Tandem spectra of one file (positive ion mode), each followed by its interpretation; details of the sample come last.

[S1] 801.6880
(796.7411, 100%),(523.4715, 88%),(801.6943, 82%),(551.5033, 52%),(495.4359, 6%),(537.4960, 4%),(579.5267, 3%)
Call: Tentative composition C49H94NaO6+. Class: Glycerolipids. Another ion of the same compound would help confirm this. Eluted at 10.3 min.

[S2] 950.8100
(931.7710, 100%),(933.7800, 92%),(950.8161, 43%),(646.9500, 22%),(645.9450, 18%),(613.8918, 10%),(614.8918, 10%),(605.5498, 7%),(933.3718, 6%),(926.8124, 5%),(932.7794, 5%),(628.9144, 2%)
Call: The ion is C61H108NO6+. This scan alone may not settle the call. Some main peaks are unassigned, so the spectrum may be mixed. Eluted at 10.6 min.

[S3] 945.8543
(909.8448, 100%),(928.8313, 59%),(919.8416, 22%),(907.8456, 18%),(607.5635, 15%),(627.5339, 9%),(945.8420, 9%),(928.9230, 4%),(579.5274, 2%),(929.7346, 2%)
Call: Tentative composition C59H113N2O6+. Another ion of the same compound would help confirm this. Eluted at 10.8 min.
Peaks:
  928.8313 = C59H110NO6+ (loss of NH3)
  919.8416 = C57H111N2O6+ (loss of C2H2)
  909.8448 = C59H109N2O4+ (loss of 2 H2O)
  907.8456 = C56H111N2O6+ (loss of C3H2)
  627.5339 = C36H71N2O6+

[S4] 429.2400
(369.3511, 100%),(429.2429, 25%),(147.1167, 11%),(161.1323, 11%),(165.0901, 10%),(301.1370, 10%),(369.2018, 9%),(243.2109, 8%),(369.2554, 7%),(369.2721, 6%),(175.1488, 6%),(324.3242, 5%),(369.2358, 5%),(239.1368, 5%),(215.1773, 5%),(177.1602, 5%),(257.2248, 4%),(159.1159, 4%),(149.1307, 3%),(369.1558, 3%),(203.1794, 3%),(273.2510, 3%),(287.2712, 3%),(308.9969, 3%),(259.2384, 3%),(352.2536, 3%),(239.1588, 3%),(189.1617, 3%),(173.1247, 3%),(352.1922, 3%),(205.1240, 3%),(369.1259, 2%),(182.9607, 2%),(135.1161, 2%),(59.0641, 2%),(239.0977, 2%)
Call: Low-mass fragments fit 161.1323 C12H17+, 147.1167 C11H15+. Formula: undetermined. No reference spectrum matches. Eluted at 11.0 min.

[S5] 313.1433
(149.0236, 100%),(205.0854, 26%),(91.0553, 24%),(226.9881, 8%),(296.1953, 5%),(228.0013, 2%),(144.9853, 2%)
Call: [M+H]+ of C19H20O4; probably Benzyl butyl phthalate, CCCCOC(=O)c1ccccc1C(=O)OCc1ccccc1 or a near isomer. Class: Benzene and substituted derivatives. Eluted at 11.2 min.
Peaks:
  205.0854 = C12H13O3+ (loss of C7H8O)
  149.0236 = C8H5O3+ (loss of C11H16O)
  91.0553 = C7H7+
Candidates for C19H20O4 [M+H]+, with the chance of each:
  0.44 Benzyl butyl phthalate, CCCCOC(=O)c1ccccc1C(=O)OCc1ccccc1
  0.56 other

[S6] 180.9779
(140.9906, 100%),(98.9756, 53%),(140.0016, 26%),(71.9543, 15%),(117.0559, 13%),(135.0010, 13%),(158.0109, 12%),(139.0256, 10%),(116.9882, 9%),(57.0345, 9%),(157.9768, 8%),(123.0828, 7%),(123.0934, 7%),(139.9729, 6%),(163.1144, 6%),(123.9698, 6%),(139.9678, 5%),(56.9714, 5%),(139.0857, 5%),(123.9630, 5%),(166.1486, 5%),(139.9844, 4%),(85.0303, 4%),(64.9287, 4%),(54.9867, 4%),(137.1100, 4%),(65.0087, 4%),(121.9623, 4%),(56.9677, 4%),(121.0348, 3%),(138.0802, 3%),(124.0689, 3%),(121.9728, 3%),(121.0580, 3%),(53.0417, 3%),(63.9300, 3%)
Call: Formula: undetermined. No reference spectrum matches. Eluted at 11.2 min.

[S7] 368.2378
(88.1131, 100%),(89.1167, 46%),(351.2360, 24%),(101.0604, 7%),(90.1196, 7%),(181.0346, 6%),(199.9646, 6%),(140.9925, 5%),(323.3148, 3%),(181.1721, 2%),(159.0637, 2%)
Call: Low-mass fragments fit 101.0604 C5H9O2+, 88.1131 C5H14N+. Formula: undetermined. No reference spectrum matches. Eluted at 11.2 min.

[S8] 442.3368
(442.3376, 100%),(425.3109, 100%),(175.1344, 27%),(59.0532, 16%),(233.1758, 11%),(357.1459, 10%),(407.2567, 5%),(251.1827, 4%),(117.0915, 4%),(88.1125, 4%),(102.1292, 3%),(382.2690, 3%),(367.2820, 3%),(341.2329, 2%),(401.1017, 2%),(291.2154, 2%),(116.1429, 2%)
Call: [M+NH4]+ of C21H44O8; probably PPG (7), CC(O)COC(C)COC(C)COC(C)COC(C)COC(C)COC(C)CO or a near isomer. Class: Organooxygen compounds. Eluted at 11.3 min.
Peaks:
  442.3376 = C21H48NO8+ precursor
  425.3109 = C21H45O8+ (loss of NH3)
  233.1758 = C12H25O4+
  175.1344 = C9H19O3+
  117.0915 = C6H13O2+
Candidates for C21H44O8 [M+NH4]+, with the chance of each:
  0.20 PPG (7), CC(O)COC(C)COC(C)COC(C)COC(C)COC(C)COC(C)CO
  0.07 CC(O)COCC(C)OCC(C)OCC(C)OCC(C)OCC(C)OCC(C)O
  0.06 OCCCOCCCOCCCOCCCOCCCOCCCOCCCO
  0.67 other

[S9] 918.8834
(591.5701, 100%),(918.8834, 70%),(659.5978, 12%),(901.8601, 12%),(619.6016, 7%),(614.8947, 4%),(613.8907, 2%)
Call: Ion C59H116NO5+, likely [M+NH4]+ of C59H112O5; structure open. Class: Glycerolipids. Eluted at 11.4 min.
Peaks:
  918.8834 = C59H116NO5+ precursor
  901.8601 = C59H113O5+ (loss of NH3)
  619.6016 = C41H79O3+
  591.5701 = C39H75O3+

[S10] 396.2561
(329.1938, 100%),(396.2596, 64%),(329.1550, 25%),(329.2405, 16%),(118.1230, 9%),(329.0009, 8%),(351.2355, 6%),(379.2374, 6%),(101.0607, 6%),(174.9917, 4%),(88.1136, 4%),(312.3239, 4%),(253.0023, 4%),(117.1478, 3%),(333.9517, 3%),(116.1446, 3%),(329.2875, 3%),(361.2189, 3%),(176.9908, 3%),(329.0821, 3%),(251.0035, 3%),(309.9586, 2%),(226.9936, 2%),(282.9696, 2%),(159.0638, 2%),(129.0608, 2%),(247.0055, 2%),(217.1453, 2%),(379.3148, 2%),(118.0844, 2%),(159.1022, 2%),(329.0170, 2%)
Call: Formula candidates: C22H38NO3S+, score 0.51. If right, neutral C22H37NO3S, [M+H]+. Under C22H38NO3S+: peaks explained: 351.2355 C21H35O2S+, 329.1938 C21H29OS+, 118.1230 C6H16NO+, 101.0607 C5H9O2+. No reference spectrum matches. Eluted at 12.3 min.

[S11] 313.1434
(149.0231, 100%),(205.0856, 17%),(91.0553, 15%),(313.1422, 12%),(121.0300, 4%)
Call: [M+H]+ of C19H20O4; probably Benzyl butyl phthalate, CCCCOC(=O)c1ccccc1C(=O)OCc1ccccc1 or a near isomer. Class: Benzene and substituted derivatives. Eluted at 13.6 min.
Peaks:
  313.1422 = C19H21O4+ precursor
  205.0856 = C12H13O3+ (loss of C7H8O)
  149.0231 = C8H5O3+ (loss of C11H16O)
  91.0553 = C7H7+
Candidates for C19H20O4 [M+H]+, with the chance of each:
  0.45 Benzyl butyl phthalate, CCCCOC(=O)c1ccccc1C(=O)OCc1ccccc1
  0.55 other

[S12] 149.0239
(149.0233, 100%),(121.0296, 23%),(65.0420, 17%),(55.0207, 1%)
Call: Tentative composition C8H5O3+. Eluted at 17.0 min.
Peaks:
  149.0233 = C8H5O3+ precursor
  121.0296 = C7H5O2+ (loss of CO)

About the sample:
Source: Mus musculus
Run details: time: 1 year old; sex: male; method: QTOF positive mode; material: retinal tissue
Dataset: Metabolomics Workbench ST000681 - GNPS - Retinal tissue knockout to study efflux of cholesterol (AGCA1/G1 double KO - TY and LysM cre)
Keywords: Metabolomics Workbench, ST000681, MS analysis
